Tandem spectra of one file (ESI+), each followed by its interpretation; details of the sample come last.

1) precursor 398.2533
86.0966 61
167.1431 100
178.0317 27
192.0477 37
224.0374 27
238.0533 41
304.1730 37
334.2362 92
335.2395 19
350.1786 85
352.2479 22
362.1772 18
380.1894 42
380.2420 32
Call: Ion C21H36NO6+, likely [M+H]+ of C21H35NO6; structure open. Retention 11.0 min.

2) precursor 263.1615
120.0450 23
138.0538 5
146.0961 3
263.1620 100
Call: Ion formula C14H24NaO3+; adduct and structure open. This ion alone may not settle the call. Retention 11.2 min.

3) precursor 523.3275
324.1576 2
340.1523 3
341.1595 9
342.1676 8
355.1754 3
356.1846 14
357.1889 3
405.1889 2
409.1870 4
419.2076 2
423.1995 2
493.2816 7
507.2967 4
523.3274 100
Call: Formula candidates: C30H43N4O4+ (score 0.15, explains 83%). Retention 11.4 min.

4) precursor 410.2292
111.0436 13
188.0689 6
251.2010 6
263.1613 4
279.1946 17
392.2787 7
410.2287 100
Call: Tentative composition C23H33NNaO4+. This ion alone may not settle the call. Confidence 0.77. Retention 12.2 min.
Peak formulas, by exact mass: 410.2287 precursor | 279.1946 C17H27O3+ | 263.1613 C14H24NaO3+ | 251.2010 C16H27O2+ | 188.0689 C9H11NNaO2+ | 111.0436 C6H7O2+

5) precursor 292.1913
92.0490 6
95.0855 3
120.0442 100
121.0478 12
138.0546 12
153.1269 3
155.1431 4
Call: Ion C17H26NO3+, likely [M+H]+ of C17H25NO3; structure open. Likely class: Benzene and substituted derivatives. Confidence 0.87. Retention 12.6 min.
Structure candidates for C17H25NO3 [M+H]+, most likely first: 2-(decanoylamino)benzoic acid, CCCCCCCCCC(=O)Nc1ccccc1C(=O)O, p=0.43 | not listed, p=0.57
Peak formulas, by exact mass: 155.1431 C10H19O+ | 138.0546 C7H8NO2+ | 120.0442 C7H6NO+ | 92.0490 C6H6N+

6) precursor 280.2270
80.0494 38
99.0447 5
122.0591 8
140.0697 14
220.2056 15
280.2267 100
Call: Ion C17H30NO2+, likely [M+H]+ of C17H29NO2; structure open. Confidence 0.76. Retention 13.3 min.
Peak formulas, by exact mass: 280.2267 precursor | 220.2056 C15H26N+ | 140.0697 C7H10NO2+ | 122.0591 C7H8NO+ | 99.0447 C5H7O2+ | 80.0494 C5H6N+

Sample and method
Sample origin: Burkholderia
Instrument: impact
Medium: LB
Time: 24 h
Strain: Burkholderia multivorans CF-1
Extract: solid-phase extraction
Study: Burkholderia trimethoprim LB
Tags: Burkholderia, Trimethoprim
